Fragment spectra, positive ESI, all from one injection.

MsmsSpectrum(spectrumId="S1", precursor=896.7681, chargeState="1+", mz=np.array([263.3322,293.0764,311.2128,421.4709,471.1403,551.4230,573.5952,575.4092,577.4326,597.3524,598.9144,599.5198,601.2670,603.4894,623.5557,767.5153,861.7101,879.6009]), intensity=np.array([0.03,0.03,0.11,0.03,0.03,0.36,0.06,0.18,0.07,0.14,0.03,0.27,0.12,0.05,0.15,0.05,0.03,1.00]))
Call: Best ion formula, uncertain: C57H102NO6+. Much of the strong signal is not assigned to this ion. Observed at 23.0 min.

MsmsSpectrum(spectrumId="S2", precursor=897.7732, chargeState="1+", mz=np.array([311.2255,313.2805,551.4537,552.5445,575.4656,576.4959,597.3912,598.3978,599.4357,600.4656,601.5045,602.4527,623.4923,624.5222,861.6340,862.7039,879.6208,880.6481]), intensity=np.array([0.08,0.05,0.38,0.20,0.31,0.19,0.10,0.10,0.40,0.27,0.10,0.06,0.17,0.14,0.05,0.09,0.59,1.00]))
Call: Best ion formula, uncertain: C57H102NO6+. The selected precursor is its M+1 isotope peak. Confidence 0.64. Observed at 23.0 min.

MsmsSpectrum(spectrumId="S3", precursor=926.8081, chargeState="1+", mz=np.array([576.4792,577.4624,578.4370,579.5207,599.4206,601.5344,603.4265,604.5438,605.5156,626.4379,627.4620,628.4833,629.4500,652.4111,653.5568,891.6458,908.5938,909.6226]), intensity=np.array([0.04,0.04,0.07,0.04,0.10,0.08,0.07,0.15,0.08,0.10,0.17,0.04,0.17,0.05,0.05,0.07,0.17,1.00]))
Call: Best ion formula, uncertain: C59H106NO6+. The selected precursor is its M+2 isotope peak. Observed at 23.1 min.

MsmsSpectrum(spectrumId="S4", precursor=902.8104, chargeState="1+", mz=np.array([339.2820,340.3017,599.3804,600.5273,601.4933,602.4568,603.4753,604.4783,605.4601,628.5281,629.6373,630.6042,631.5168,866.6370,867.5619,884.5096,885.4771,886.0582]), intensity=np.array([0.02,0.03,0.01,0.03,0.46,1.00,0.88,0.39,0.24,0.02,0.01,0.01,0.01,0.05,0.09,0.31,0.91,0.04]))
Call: Best ion formula, uncertain: C57H108NO6+. A better scan would help confirm this. Much of the strong signal is not assigned to this ion. Observed at 23.2 min.

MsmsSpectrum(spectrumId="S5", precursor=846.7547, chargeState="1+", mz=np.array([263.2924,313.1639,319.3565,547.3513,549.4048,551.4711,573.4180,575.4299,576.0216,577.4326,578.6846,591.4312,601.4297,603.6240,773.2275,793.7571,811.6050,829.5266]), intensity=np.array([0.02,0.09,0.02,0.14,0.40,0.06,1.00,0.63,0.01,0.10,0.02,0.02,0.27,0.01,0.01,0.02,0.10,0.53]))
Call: Best ion formula, uncertain: C53H100NO6+. A better scan would help confirm this. Much of the strong signal is not assigned to this ion. Observed at 23.4 min.

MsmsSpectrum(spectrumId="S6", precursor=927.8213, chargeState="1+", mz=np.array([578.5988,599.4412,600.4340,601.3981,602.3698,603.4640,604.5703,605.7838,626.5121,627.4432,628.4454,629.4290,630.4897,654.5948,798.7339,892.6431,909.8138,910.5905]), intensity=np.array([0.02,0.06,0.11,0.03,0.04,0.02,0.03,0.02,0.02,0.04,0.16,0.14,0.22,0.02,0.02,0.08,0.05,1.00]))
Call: Best ion formula, uncertain: C59H108NO6+. The selected precursor is its M+1 isotope peak. Observed at 23.5 min.

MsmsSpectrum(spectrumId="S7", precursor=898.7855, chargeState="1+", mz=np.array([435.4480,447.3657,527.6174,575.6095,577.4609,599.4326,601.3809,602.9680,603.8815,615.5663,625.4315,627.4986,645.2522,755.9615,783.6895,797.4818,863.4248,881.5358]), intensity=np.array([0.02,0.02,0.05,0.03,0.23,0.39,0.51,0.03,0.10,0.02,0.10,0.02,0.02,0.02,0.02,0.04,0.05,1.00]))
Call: Best ion formula, uncertain: C57H104NO6+. A better scan would help confirm this. Much of the strong signal is not assigned to this ion. Observed at 23.6 min.

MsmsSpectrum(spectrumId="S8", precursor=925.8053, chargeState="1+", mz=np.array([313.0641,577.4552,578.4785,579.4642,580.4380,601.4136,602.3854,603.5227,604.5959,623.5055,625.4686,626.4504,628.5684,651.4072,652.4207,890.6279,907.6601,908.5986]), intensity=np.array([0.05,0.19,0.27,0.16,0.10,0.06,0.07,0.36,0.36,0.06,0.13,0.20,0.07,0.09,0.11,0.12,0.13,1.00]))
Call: Best ion formula, uncertain: C59H106NO6+. The selected precursor is its M+1 isotope peak. Observed at 23.7 min.

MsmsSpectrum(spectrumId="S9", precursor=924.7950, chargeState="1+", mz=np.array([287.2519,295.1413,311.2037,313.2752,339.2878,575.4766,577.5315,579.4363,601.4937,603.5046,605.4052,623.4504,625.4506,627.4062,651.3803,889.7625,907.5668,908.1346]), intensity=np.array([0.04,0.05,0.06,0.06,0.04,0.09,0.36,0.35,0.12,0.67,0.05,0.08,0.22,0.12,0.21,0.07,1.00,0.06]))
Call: Best ion formula, uncertain: C59H106NO6+. Much of the strong signal is not assigned to this ion. Observed at 23.7 min.

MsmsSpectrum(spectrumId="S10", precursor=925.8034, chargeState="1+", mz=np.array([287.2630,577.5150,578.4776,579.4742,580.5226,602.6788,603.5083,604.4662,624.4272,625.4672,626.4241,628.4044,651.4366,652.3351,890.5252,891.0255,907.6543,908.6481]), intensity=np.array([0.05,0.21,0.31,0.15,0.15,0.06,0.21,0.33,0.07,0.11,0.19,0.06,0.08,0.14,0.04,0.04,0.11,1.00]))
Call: Best ion formula, uncertain: C59H106NO6+. The selected precursor is its M+1 isotope peak. Observed at 23.8 min.

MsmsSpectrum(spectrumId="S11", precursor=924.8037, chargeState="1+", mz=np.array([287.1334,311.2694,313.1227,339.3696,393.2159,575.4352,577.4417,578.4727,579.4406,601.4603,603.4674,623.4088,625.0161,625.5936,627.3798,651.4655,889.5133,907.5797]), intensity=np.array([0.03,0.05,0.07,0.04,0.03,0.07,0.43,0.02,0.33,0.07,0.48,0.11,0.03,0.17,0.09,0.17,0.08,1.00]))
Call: Best ion formula, uncertain: C59H106NO6+. Much of the strong signal is not assigned to this ion. Observed at 23.8 min.

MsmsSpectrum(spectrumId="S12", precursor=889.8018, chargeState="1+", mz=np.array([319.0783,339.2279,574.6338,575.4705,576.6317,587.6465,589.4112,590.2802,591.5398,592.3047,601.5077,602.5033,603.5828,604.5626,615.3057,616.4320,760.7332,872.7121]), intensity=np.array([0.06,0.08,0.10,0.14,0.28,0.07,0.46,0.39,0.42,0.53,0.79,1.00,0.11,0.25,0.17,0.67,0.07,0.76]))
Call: Best ion formula, uncertain: C55H105N2O6+. Another ion of the same compound would help confirm this. Confidence 0.53. Observed at 23.8 min.
Annotated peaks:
m/z 339.2279 C18H31N2O4+
m/z 574.6338 C40H80N+
m/z 575.4705 C36H63O5+
m/z 587.6465 C42H83+
m/z 591.5398 C38H71O4+
m/z 603.5828 C39H75N2O2+
m/z 604.5626 C39H74NO3+
m/z 760.7332 C53H94NO+

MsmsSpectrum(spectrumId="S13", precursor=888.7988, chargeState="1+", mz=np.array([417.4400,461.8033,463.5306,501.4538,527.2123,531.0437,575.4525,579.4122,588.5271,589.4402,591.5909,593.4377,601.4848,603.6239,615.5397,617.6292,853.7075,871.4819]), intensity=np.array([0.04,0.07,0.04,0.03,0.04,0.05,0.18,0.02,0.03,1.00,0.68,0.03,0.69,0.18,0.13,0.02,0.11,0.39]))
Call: Best ion formula, uncertain: C56H106NO6+. Much of the strong signal is not assigned to this ion. Observed at 23.8 min.

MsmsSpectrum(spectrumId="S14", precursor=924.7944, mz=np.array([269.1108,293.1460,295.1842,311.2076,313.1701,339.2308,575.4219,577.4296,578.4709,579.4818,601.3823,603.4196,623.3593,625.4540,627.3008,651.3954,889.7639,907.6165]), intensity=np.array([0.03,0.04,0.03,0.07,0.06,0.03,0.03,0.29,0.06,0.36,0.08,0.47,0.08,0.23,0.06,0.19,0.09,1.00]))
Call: Best ion formula, uncertain: C59H106NO6+. A better scan would help confirm this. Much of the strong signal is not assigned to this ion. Observed at 23.9 min.

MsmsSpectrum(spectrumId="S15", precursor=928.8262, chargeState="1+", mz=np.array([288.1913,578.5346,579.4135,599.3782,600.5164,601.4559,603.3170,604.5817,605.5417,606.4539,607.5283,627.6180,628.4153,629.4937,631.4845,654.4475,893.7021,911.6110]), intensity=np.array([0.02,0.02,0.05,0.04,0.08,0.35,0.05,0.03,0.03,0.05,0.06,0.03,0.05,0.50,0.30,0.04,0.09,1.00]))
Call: Best ion formula, uncertain: C59H108NO6+. The selected precursor is its M+2 isotope peak. Observed at 24.0 min.

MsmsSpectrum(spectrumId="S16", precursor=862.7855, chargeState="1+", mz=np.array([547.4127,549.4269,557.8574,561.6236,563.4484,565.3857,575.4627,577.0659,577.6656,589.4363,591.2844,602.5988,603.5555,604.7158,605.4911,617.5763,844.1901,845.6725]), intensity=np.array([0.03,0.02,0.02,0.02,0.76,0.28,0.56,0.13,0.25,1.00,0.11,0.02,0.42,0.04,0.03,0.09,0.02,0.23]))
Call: Best ion formula, uncertain: C54H104NO6+. A better scan would help confirm this. Much of the strong signal is not assigned to this ion. Observed at 24.0 min.

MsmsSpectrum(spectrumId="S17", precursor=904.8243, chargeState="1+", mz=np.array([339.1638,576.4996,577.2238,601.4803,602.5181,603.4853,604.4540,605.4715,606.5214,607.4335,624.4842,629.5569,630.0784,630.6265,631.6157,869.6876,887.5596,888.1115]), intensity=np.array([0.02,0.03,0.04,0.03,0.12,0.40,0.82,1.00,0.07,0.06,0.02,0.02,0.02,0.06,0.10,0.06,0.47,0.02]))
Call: Best ion formula, uncertain: C57H108NO6+. The selected precursor is its M+2 isotope peak. Observed at 24.0 min.

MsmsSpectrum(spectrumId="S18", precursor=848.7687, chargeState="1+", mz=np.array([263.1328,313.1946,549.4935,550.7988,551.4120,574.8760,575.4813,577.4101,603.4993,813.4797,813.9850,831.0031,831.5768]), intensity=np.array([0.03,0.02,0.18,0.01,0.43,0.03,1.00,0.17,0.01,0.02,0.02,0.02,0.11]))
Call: Best ion formula, uncertain: C53H102NO6+. Much of the strong signal is not assigned to this ion. Observed at 24.2 min.

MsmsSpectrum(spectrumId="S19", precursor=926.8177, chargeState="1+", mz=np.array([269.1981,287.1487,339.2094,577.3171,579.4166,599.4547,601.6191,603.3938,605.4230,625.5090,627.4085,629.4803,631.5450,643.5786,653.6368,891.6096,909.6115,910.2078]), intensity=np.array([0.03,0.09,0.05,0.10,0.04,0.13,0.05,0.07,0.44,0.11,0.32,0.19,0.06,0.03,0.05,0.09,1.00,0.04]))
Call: Best ion formula, uncertain: C59H108NO6+. Much of the strong signal is not assigned to this ion. Observed at 24.2 min.

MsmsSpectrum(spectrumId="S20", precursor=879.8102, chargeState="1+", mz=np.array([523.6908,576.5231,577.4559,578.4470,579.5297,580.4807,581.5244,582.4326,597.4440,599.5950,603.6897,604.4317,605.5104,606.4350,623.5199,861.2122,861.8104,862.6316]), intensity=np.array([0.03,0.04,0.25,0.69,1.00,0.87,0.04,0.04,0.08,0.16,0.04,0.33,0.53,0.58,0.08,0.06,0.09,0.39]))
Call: Best ion formula, uncertain: C54H107N2O6+. Another ion of the same compound would help confirm this. Much of the strong signal is not assigned to this ion. Observed at 24.3 min.

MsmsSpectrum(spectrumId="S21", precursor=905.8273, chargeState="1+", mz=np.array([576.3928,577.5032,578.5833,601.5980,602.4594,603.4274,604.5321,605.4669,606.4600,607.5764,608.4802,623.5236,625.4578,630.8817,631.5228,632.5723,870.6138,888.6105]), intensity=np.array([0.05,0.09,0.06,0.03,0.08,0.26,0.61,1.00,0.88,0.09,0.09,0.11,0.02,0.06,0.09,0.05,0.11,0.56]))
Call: Best ion formula, uncertain: C56H109N2O6+. Another ion of the same compound would help confirm this. Much of the strong signal is not assigned to this ion. Observed at 24.3 min.

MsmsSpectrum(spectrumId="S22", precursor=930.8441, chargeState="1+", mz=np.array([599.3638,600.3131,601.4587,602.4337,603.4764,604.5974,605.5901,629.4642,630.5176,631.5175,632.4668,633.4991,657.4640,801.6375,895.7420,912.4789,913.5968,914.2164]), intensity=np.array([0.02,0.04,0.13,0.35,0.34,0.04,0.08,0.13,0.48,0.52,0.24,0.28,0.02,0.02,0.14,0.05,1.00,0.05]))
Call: Best ion formula, uncertain: C59H112NO6+. Much of the strong signal is not assigned to this ion. Observed at 24.3 min.

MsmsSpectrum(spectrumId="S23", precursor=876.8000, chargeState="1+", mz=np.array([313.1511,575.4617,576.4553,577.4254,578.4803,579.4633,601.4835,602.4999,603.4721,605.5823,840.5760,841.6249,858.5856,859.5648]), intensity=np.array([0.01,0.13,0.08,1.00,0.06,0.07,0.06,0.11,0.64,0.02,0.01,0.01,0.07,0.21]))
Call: Best ion formula, uncertain: C55H106NO6+. Much of the strong signal is not assigned to this ion. Observed at 24.5 min.

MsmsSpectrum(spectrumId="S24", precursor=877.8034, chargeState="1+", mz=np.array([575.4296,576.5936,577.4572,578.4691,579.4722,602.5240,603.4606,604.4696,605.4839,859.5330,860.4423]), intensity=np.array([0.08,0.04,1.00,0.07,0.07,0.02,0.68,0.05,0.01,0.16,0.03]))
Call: Best ion formula, uncertain: C55H106NO6+. The selected precursor is its M+1 isotope peak. Observed at 24.5 min.

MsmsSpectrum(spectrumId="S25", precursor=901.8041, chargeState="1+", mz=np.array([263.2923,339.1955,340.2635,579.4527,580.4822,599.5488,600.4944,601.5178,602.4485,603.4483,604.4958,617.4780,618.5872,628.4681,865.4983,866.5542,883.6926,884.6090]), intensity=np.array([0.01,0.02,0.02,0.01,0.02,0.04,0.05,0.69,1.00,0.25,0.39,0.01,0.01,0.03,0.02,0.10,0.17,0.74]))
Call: Best ion formula, uncertain: C57H106NO6+. The selected precursor is its M+1 isotope peak. Confidence 0.73. Observed at 24.5 min.

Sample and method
Source: Mus musculus
Acquired on: LTQ-FT Thermo Scientific
Genotype: wild type
Treatment: fasted, normal chow diet
Material: hepatocyte lipid droplets
Method: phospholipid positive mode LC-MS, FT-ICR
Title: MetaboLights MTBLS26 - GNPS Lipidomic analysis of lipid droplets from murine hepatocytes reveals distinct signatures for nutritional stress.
Tags: murine
